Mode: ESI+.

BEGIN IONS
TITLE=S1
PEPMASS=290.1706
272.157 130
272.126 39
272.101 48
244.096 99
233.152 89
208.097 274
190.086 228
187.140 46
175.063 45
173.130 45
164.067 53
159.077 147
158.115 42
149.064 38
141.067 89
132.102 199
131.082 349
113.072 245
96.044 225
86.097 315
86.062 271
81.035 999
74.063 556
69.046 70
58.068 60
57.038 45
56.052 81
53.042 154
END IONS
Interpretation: C12H24N3O5+; most likely C12H23N3O5 as [M+H]+. No structure assigned. Retention 2.6 min.

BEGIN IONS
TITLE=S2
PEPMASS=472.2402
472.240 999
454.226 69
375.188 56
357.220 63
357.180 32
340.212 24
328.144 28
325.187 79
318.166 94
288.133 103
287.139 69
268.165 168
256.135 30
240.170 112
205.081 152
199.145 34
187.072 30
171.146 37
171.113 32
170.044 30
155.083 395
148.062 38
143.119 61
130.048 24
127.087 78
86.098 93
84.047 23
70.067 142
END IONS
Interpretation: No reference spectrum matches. No confident formula. By mass alone: 143.119 C7H15N2O+, 86.098 C5H12N+. Often a marker: 86.098 (leucine or isoleucine immonium); isomers are possible. Retention 2.6 min.

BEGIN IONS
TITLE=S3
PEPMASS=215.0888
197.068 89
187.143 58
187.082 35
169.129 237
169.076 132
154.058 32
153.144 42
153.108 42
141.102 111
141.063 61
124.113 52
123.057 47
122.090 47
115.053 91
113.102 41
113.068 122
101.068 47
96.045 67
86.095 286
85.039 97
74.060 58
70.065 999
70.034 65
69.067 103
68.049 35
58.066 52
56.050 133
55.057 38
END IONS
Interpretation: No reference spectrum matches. No confident formula. By mass alone: 74.060 C3H8NO+, 70.065 C4H8N+. Often a marker: 70.065 (proline immonium); isomers are possible. Retention 2.6 min.

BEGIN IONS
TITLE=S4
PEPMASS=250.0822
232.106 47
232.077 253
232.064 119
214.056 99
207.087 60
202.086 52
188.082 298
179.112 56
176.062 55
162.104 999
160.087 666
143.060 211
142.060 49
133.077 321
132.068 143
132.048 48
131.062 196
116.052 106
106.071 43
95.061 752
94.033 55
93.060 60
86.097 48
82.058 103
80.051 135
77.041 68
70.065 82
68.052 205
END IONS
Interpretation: Tentative composition C11H12N3O4+. Retention 2.6 min.
Annotated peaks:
70.065 C4H8N+
95.061 C5H7N2+
131.062 C8H7N2+
132.068 C8H8N2+•
133.077 C8H9N2+
143.060 C9H7N2+
160.087 C9H10N3+
162.104 C9H12N3+
188.082 C10H10N3O+

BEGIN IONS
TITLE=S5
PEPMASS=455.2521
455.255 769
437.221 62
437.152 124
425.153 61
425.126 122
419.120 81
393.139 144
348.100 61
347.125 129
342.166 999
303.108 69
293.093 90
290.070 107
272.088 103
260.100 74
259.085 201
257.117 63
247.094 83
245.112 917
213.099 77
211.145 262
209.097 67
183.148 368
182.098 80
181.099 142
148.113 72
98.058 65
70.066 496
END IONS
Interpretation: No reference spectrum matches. No confident formula. By mass alone: 148.113 C10H14N+, 70.066 C4H8N+. Often a marker: 70.066 (proline immonium); isomers are possible. Retention 2.6 min.

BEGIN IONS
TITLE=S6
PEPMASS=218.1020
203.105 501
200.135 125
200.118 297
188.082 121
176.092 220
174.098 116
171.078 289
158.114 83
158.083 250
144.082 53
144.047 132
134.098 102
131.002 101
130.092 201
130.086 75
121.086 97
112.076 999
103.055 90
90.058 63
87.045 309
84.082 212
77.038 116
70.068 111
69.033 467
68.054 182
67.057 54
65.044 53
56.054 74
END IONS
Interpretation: C9H16NO5+; most likely C9H15NO5 as [M+H]+. No structure assigned. Class: Carboxylic acids and derivatives. Retention 2.6 min.
Annotated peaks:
69.033 C4H5O+
77.038 C6H5+
84.082 C5H10N+
87.045 C4H7O2+
103.055 C8H7+
112.076 C6H10NO+
121.086 C5H13O3+
130.086 C6H12NO2+
158.083 C7H12NO3+
176.092 C7H14NO4+

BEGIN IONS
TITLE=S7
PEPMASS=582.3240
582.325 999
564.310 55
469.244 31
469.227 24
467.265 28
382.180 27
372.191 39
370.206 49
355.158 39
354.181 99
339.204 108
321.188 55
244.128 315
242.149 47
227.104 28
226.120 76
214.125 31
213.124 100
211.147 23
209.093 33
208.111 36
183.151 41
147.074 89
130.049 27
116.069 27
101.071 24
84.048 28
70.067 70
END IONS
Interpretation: Tentative composition C26H44N7O8+. Retention 2.6 min.
Structure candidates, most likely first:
CCC(C)C(NC(=O)C1CCCN1C(=O)C(N)CCC(N)=O)C(=O)NC(CCC(N)=O)C(=O)N1CCCC1C(=O)O as [M+H]+ (in silico) (0.11)
CC(=O)NC(CCCCN)C(=O)NC(CC(=O)O)C(=O)NC(C(=O)NC(Cc1cccc(O)c1)C(N)=O)C(C)C as [M+NH4]+ (0.04)
other (0.85)
Annotated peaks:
101.071 C4H9N2O+
208.111 C15H14N+
209.093 C10H13N2O3+
213.124 C10H17N2O3+
226.120 C10H16N3O3+
321.188 C11H25N6O5+
355.158 C10H23N6O8+
370.206 C11H28N7O7+
469.227 C21H33N4O8+
582.325 C26H44N7O8+ (precursor)

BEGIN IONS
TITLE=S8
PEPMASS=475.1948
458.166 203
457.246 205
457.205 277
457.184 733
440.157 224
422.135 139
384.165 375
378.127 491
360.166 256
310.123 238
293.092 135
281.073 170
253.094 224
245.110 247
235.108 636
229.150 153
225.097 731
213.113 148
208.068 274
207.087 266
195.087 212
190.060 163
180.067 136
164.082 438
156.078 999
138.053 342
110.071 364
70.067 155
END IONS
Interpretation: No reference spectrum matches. Ranked ion formulas (unconfirmed): C24H26F3N4O3+ (score 0.27, explains 88%). Neutral losses: H2O to 457.184. Retention 2.7 min.

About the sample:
Source given for the study: vinegar
Acquired on: Agilent 5977B,  TripleTOF5600
Material: commercial vinegar
Project: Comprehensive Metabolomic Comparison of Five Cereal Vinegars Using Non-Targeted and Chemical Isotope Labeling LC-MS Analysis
Keywords: GC-MS, LC-MS
